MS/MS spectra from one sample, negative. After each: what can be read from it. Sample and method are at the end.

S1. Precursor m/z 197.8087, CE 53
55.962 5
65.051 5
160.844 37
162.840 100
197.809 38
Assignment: Reads as inorganic or metal-containing ion. Confidence 0.65. Elutes at 29.1 min.

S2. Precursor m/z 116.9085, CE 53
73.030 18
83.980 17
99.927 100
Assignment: Reads as inorganic or metal-containing ion. This scan alone may not settle the call. Confidence 0.78. The spectrum may be mixed. Elutes at 29.5 min.

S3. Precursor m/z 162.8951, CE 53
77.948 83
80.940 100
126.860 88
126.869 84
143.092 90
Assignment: Reads as inorganic or metal-containing ion. Confidence 0.65. The spectrum may be mixed. Elutes at 29.8 min.

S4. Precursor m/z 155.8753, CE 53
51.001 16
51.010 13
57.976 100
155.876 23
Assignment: Reads as inorganic or metal-containing ion. This scan alone may not settle the call. Confidence 0.78. Elutes at 29.1 min.

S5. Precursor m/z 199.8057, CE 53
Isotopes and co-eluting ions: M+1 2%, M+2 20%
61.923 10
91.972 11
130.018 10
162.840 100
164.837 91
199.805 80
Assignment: Reads as inorganic or metal-containing ion. This scan alone may not settle the call. Confidence 0.78. Elutes at 29.3 min.

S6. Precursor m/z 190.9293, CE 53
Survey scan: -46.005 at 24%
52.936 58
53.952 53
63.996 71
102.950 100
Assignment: Reads as inorganic or metal-containing ion. Confidence 0.65. Elutes at 29.2 min.

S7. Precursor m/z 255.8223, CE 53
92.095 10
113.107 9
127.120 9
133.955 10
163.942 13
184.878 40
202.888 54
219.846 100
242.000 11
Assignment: Reads as inorganic or metal-containing ion. Confidence 0.80. Elutes at 29.3 min.

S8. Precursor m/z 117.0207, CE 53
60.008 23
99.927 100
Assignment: Reads as inorganic or metal-containing ion. This scan alone may not settle the call. Confidence 0.78. The spectrum may be mixed. Elutes at 29.4 min.

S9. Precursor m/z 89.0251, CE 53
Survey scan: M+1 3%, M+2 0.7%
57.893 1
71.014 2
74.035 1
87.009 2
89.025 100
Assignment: Ion C3H5O3-, likely [M-H]- of C3H6O3; structure open. Elutes at 29.9 min.

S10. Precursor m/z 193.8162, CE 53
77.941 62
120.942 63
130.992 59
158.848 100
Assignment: Reads as inorganic or metal-containing ion. Confidence 0.65. Elutes at 29.1 min.

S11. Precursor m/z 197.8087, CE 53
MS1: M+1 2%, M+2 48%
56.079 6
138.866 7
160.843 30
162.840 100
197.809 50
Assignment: Reads as inorganic or metal-containing ion. Confidence 0.65. Elutes at 29.5 min.

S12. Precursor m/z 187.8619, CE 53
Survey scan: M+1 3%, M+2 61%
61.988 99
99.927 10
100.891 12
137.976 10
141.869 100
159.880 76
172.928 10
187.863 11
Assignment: Reads as inorganic or metal-containing ion. Confidence 0.80. Elutes at 28.9 min.

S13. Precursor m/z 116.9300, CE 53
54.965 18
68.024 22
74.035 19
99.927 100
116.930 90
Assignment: Reads as inorganic or metal-containing ion. Confidence 0.65. The spectrum may be mixed. Elutes at 29.4 min.

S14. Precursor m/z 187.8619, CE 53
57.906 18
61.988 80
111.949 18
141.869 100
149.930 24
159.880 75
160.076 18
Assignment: Reads as inorganic or metal-containing ion. This scan alone may not settle the call. Confidence 0.78. Elutes at 29.3 min.

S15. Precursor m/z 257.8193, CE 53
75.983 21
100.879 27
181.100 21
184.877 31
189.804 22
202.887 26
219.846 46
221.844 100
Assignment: Reads as inorganic or metal-containing ion. This scan alone may not settle the call. Confidence 0.78. Elutes at 29.3 min.

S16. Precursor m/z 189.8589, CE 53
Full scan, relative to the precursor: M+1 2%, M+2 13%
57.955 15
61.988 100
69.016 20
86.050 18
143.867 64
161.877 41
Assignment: Reads as inorganic or metal-containing ion. This scan alone may not settle the call. Confidence 0.78. Elutes at 29.0 min.

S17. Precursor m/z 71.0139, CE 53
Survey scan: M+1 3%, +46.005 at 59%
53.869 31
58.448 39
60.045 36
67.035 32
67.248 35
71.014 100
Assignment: Ion formula probably C3H3O2-. This ion alone may not settle the call. Much of the strong signal is not assigned to this ion. Elutes at 28.9 min.

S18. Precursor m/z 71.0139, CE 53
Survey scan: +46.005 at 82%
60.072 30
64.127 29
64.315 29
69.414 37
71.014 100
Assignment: Ion formula probably C3H3O2-. This ion alone may not settle the call. Much of the strong signal is not assigned to this ion. Elutes at 29.3 min.

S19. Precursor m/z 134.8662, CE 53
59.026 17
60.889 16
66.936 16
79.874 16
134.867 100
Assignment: Reads as inorganic or metal-containing ion. Confidence 0.65. Elutes at 28.8 min.

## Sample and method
Species: Rattus norvegicus
Mass spectrometer: Thermo Q Exactive Orbitrap
Health: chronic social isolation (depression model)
Material: serum
Time: 3 weeks treatment
Treatment: vehicle (saline)
This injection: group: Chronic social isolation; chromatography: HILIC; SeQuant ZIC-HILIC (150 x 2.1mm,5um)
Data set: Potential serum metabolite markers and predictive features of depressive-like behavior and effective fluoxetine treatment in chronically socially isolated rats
